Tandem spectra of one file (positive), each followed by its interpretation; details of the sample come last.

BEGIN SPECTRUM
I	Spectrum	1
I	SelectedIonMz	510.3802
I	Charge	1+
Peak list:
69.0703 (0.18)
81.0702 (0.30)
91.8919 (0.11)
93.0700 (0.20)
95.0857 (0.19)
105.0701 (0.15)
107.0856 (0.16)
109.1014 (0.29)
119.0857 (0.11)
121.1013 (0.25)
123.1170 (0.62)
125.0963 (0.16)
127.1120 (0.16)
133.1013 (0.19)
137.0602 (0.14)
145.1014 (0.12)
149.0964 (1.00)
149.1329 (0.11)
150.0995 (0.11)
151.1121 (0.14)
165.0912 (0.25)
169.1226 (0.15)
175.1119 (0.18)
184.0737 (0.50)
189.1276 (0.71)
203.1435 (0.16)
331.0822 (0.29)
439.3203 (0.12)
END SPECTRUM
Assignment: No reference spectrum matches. Formula candidates: C29H52NO6+ (95% of fragment height). If C29H52NO6+: assigned ions: 439.3203 C29H43O3+, 203.1435 C14H19O+, 189.1276 C13H17O+, 175.1119 C12H15O+, 169.1226 C10H17O2+, 165.0912 C10H13O2+, 151.1121 C10H15O+, 149.1329 C11H17+, 149.0964 C10H13O+, 145.1014 C11H13+, 137.0602 C8H9O2+, 133.1013 C10H13+, 127.1120 C8H15O+, 125.0963 C8H13O+, 123.1170 C9H15+, 121.1013 C9H13+, 119.0857 C9H11+, 109.1014 C8H13+, 107.0856 C8H11+, 105.0701 C8H9+, 95.0857 C7H11+, 93.0700 C7H9+, 81.0702 C6H9+, 69.0703 C5H9+. Retention time: 246 s.

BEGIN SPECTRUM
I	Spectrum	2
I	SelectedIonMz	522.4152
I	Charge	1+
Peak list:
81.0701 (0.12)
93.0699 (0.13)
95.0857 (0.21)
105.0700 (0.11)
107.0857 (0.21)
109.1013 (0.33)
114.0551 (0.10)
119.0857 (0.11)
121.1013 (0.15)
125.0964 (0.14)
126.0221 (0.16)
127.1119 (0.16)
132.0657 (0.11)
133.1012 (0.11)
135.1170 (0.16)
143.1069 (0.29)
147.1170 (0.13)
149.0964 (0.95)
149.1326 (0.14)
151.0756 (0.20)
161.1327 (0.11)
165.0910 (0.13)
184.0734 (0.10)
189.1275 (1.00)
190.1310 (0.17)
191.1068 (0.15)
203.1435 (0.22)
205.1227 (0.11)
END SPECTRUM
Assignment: Best ion formula, uncertain: C31H56NO5+. Estimated probability 0.51. Retention time: 255 s.
Annotated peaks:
m/z 205.1227 C13H17O2+
m/z 203.1435 C14H19O+
m/z 191.1068 C12H15O2+
m/z 189.1275 C13H17O+
m/z 165.0910 C10H13O2+
m/z 161.1327 C12H17+
m/z 151.0756 C9H11O2+
m/z 149.1326 C11H17+
m/z 149.0964 C10H13O+
m/z 147.1170 C11H15+
m/z 143.1069 C8H15O2+
m/z 135.1170 C10H15+
m/z 133.1012 C10H13+
m/z 127.1119 C8H15O+
m/z 125.0964 C8H13O+
m/z 121.1013 C9H13+
m/z 119.0857 C9H11+
m/z 109.1013 C8H13+
m/z 107.0857 C8H11+
m/z 105.0700 C8H9+
m/z 95.0857 C7H11+
m/z 93.0699 C7H9+
m/z 81.0701 C6H9+

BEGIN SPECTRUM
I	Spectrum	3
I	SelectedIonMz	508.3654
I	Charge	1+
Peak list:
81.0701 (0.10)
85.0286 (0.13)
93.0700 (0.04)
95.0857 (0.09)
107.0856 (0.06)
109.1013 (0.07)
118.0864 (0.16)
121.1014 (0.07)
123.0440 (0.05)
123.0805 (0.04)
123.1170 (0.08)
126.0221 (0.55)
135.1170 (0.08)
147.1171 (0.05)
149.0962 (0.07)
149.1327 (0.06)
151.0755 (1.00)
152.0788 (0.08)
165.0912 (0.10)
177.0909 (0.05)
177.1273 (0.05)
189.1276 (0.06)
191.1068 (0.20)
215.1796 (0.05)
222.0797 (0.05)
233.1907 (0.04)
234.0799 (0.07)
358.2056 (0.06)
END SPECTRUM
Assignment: Ion C29H50NO6+, likely [M+NH4]+ of C29H46O6; structure open. A better scan would help confirm this. Estimated probability 0.79. Retention time: 271 s.
Annotated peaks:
m/z 215.1796 C16H23+
m/z 191.1068 C12H15O2+
m/z 189.1276 C13H17O+
m/z 177.1273 C12H17O+
m/z 177.0909 C11H13O2+
m/z 165.0912 C10H13O2+
m/z 151.0755 C9H11O2+
m/z 149.1327 C11H17+
m/z 149.0962 C10H13O+
m/z 147.1171 C11H15+
m/z 135.1170 C10H15+
m/z 123.1170 C9H15+
m/z 123.0805 C8H11O+
m/z 123.0440 C7H7O2+
m/z 121.1014 C9H13+
m/z 109.1013 C8H13+
m/z 107.0856 C8H11+
m/z 95.0857 C7H11+
m/z 93.0700 C7H9+
m/z 85.0286 C4H5O2+
m/z 81.0701 C6H9+

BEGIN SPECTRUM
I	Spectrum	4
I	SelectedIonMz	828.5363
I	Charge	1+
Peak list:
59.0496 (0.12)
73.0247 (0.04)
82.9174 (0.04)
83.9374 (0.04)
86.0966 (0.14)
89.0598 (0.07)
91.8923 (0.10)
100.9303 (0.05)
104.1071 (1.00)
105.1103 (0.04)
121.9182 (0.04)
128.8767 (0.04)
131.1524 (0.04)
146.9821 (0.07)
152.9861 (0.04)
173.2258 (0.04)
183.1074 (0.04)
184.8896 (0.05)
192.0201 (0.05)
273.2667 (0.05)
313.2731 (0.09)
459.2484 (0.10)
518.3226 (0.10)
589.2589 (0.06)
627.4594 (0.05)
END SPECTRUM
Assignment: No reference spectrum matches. No confident formula. Fragments with one fitting formula: 104.1071 C5H14NO+, 89.0598 C4H9O2+, 86.0966 C5H12N+, 59.0496 C3H7O+. Often a marker: 104.1071 (choline); isomers are possible. Retention time: 305 s.

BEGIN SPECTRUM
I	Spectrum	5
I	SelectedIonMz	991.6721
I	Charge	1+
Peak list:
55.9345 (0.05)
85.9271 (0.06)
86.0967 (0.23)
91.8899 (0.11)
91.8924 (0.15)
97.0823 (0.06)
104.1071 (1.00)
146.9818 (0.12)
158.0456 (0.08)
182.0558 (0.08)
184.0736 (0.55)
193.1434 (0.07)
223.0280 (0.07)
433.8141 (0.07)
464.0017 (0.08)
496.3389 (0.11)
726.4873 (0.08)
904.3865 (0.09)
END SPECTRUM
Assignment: Probably LPC 16:0, C24H50NO7P, as [2M+H]+. This ion alone may not settle the call. Estimated probability 0.75. Retention time: 305 s.
Annotated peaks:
m/z 223.0280 C7H13O4P2+
m/z 193.1434 C9H21O4+
m/z 184.0736 C5H15NO4P+
m/z 158.0456 C6H8NO4+
m/z 104.1071 C5H14NO+
m/z 86.0967 C5H12N+

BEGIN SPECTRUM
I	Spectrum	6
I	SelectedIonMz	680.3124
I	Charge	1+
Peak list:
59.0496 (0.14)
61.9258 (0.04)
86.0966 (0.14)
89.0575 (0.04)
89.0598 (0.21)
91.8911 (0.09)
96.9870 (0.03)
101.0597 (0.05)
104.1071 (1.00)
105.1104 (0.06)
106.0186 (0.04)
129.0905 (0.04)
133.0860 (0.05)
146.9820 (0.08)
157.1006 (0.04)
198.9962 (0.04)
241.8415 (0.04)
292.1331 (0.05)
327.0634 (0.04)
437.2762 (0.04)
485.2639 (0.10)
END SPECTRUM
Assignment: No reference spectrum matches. No confident formula. Fragments with one fitting formula: 133.0860 C6H13O3+, 104.1071 C5H14NO+, 101.0597 C5H9O2+, 89.0598 C4H9O2+, 86.0966 C5H12N+, 59.0496 C3H7O+. Often a marker: 104.1071 (choline), 89.0598 (polyethylene glycol unit); isomers are possible. Retention time: 313 s.

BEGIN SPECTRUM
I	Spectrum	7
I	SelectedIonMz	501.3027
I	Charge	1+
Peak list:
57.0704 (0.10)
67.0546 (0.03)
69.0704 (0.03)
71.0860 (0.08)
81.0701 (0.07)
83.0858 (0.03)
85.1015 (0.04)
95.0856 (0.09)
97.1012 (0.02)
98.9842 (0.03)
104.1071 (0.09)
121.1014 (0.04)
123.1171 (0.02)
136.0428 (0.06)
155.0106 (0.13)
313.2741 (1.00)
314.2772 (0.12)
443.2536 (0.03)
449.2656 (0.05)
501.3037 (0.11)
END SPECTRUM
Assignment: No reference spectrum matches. No confident formula. Fragments with one fitting formula: 104.1071 C5H14NO+, 95.0856 C7H11+, 81.0701 C6H9+, 71.0860 C5H11+, 57.0704 C4H9+. Retention time: 315 s.

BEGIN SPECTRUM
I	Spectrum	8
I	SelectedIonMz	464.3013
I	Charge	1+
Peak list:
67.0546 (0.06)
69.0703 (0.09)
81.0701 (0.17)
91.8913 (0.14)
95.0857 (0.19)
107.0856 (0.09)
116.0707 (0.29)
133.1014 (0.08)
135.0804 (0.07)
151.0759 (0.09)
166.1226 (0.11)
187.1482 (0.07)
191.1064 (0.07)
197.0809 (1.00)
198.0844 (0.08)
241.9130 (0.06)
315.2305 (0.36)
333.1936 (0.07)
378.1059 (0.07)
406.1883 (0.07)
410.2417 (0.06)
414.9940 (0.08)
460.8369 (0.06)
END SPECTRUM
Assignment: Best ion formula, uncertain: C26H42NO6+. Estimated probability 0.82. Retention time: 332 s.
Annotated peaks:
m/z 197.0809 C10H13O4+
m/z 191.1064 C12H15O2+
m/z 187.1482 C14H19+
m/z 166.1226 C10H16NO+
m/z 151.0759 C9H11O2+
m/z 135.0804 C9H11O+
m/z 133.1014 C10H13+
m/z 116.0707 C5H10NO2+
m/z 107.0856 C8H11+
m/z 95.0857 C7H11+
m/z 81.0701 C6H9+
m/z 69.0703 C5H9+
m/z 67.0546 C5H7+

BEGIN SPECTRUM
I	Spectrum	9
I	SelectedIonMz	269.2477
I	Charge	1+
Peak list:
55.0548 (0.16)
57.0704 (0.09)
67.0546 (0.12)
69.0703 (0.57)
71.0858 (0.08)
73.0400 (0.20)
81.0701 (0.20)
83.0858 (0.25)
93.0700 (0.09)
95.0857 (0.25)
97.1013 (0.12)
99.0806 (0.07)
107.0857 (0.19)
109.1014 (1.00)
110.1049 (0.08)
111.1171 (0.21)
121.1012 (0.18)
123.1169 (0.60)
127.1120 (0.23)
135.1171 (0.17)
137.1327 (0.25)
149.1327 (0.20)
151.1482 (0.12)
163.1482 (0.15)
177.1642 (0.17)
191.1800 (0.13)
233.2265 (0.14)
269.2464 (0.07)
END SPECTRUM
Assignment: Ion C17H33O2+, likely [M+H]+ of C17H32O2; structure open. Estimated probability 0.86. Retention time: 334 s.
Annotated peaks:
m/z 269.2464 C17H33O2+ (precursor)
m/z 233.2265 C17H29+ loss of 2 H2O
m/z 191.1800 C14H23+ loss of C3H10O2
m/z 151.1482 C11H19+
m/z 137.1327 C10H17+
m/z 135.1171 C10H15+
m/z 127.1120 C8H15O+
m/z 123.1169 C9H15+
m/z 121.1012 C9H13+
m/z 111.1171 C8H15+
m/z 109.1014 C8H13+
m/z 107.0857 C8H11+
m/z 99.0806 C6H11O+
m/z 97.1013 C7H13+
m/z 95.0857 C7H11+
m/z 93.0700 C7H9+
m/z 83.0858 C6H11+
m/z 81.0701 C6H9+
m/z 71.0858 C5H11+
m/z 69.0703 C5H9+
m/z 67.0546 C5H7+
m/z 57.0704 C4H9+
m/z 55.0548 C4H7+
Chance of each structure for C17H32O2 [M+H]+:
16% CC(O)CC1C(C)(O)CCC2C(C)(C)CCCC21C
84% other

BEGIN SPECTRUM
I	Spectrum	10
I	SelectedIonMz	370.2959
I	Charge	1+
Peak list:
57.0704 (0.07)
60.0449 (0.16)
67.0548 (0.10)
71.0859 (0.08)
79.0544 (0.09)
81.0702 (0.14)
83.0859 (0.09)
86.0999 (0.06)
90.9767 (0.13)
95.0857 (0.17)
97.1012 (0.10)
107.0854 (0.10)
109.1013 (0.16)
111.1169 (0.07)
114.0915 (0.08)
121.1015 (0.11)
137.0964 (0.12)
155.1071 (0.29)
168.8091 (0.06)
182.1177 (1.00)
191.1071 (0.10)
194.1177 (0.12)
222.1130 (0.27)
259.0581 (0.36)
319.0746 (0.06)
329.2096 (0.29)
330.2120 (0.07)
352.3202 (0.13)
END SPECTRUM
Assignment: Best ion formula, uncertain: C21H40NO4+. Estimated probability 0.80. Retention time: 357 s.
Annotated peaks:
m/z 194.1177 C11H16NO2+
m/z 191.1071 C12H15O2+
m/z 182.1177 C10H16NO2+
m/z 155.1071 C9H15O2+
m/z 137.0964 C9H13O+
m/z 121.1015 C9H13+
m/z 114.0915 C6H12NO+
m/z 111.1169 C8H15+
m/z 109.1013 C8H13+
m/z 107.0854 C8H11+
m/z 97.1012 C7H13+
m/z 95.0857 C7H11+
m/z 83.0859 C6H11+
m/z 81.0702 C6H9+
m/z 79.0544 C6H7+
m/z 71.0859 C5H11+
m/z 67.0548 C5H7+
m/z 60.0449 C2H6NO+
m/z 57.0704 C4H9+

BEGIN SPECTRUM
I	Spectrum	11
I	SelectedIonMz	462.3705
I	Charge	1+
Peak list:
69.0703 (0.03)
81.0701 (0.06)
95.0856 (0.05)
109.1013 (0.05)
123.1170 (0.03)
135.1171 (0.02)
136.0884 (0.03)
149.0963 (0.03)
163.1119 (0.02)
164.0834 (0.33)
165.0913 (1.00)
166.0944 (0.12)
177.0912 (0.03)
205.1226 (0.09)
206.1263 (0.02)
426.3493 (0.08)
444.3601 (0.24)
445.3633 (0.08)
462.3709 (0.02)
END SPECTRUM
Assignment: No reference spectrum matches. Formula candidates: C25H53NO4P+ (86% of fragment height); C27H48N3O3+ (86% of fragment height). The first would be C25H52NO4P as [M+H]+. If C25H53NO4P+: fragment formulas: 444.3601 C25H51NO3P+, 109.1013 C8H13+, 95.0856 C7H11+, 81.0701 C6H9+. Neutral losses: H2O to 444.3601. Retention time: 386 s.

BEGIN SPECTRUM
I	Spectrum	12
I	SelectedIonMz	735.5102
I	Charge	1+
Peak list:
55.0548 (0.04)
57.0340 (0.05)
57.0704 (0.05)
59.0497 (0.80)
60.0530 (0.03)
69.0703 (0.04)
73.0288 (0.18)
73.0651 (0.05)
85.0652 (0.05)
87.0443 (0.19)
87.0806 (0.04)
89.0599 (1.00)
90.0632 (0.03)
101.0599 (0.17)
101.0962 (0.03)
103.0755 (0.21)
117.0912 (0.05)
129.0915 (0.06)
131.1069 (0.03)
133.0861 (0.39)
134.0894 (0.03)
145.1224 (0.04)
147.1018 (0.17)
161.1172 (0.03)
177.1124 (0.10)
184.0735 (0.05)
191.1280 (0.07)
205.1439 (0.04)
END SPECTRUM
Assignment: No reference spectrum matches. No confident formula. Fragments with one fitting formula: 147.1018 C7H15O3+, 133.0861 C6H13O3+, 129.0915 C7H13O2+, 117.0912 C6H13O2+, 103.0755 C5H11O2+, 101.0599 C5H9O2+, 89.0599 C4H9O2+, 87.0443 C4H7O2+, 73.0288 C3H5O2+, 59.0497 C3H7O+, 57.0340 C3H5O+. Often a marker: 133.0861 (polyethylene glycol unit), 89.0599 (polyethylene glycol unit); isomers are possible. Retention time: 393 s.

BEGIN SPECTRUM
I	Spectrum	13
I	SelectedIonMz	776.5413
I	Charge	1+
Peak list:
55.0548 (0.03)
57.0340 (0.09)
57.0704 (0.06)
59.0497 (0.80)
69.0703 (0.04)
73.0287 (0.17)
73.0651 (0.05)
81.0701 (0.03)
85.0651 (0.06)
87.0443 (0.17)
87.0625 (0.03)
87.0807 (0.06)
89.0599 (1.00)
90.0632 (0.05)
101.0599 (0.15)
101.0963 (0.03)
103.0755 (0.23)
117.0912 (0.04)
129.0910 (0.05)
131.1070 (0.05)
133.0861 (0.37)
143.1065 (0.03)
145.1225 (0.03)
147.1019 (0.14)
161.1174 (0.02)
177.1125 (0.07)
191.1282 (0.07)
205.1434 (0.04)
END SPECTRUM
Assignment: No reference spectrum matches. No confident formula. Fragments with one fitting formula: 147.1019 C7H15O3+, 133.0861 C6H13O3+, 131.1070 C7H15O2+, 103.0755 C5H11O2+, 101.0599 C5H9O2+, 89.0599 C4H9O2+, 87.0807 C5H11O+, 87.0443 C4H7O2+, 85.0651 C5H9O+, 73.0287 C3H5O2+, 59.0497 C3H7O+, 57.0704 C4H9+, 57.0340 C3H5O+. Often a marker: 133.0861 (polyethylene glycol unit), 89.0599 (polyethylene glycol unit); isomers are possible. Retention time: 420 s.

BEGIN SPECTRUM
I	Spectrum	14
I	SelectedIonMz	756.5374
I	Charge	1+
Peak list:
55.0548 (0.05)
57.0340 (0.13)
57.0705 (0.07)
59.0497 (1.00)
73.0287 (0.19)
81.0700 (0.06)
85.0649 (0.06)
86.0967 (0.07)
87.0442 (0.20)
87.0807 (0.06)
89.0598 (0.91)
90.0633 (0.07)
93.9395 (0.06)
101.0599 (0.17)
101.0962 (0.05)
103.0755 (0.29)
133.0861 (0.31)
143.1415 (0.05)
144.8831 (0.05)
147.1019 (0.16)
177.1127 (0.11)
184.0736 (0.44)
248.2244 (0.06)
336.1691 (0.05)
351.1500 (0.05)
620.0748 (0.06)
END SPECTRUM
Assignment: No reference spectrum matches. No confident formula. Fragments with one fitting formula: 147.1019 C7H15O3+, 133.0861 C6H13O3+, 103.0755 C5H11O2+, 101.0962 C6H13O+, 101.0599 C5H9O2+, 89.0598 C4H9O2+, 87.0807 C5H11O+, 87.0442 C4H7O2+, 86.0967 C5H12N+, 85.0649 C5H9O+, 81.0700 C6H9+, 73.0287 C3H5O2+, 59.0497 C3H7O+, 57.0340 C3H5O+. Often a marker: 133.0861 (polyethylene glycol unit), 89.0598 (polyethylene glycol unit); isomers are possible. Retention time: 442 s.

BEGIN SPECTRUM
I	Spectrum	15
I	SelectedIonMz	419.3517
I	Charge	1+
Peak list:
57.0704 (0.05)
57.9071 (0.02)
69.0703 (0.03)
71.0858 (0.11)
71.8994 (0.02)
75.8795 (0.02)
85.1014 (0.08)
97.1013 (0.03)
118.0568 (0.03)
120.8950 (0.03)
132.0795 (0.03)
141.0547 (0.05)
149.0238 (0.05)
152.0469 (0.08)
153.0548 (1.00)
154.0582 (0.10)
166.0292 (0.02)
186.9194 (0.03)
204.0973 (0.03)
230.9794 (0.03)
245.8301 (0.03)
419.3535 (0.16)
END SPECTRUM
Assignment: Ion C27H47O3+, likely [M+H]+ of C27H46O3; structure open. Estimated probability 0.86. Retention time: 477 s.
Annotated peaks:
m/z 419.3535 C27H47O3+ (precursor)
m/z 153.0548 C8H9O3+
m/z 141.0547 C7H9O3+
m/z 85.1014 C6H13+
m/z 71.0858 C5H11+
m/z 57.0704 C4H9+
Chance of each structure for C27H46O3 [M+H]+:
8% CCCCCCCCCCCCCCCCCCCCC1=CC(=O)C=C(OC)C1=O (in silico)
4% COc1c(O)cc(O)cc1CCC(C)CCCC(C)CCCC(C)CCC=C(C)C
88% other

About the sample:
Organism or sample type: Mus musculus
Mass spectrometer: Q Exactive
Preparation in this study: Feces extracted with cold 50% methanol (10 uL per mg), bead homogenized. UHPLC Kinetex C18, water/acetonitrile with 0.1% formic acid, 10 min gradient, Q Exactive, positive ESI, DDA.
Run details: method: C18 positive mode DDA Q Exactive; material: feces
Project: Maternal Infant Mouse Antibiotics
Tags: antibiotics, milk
Repository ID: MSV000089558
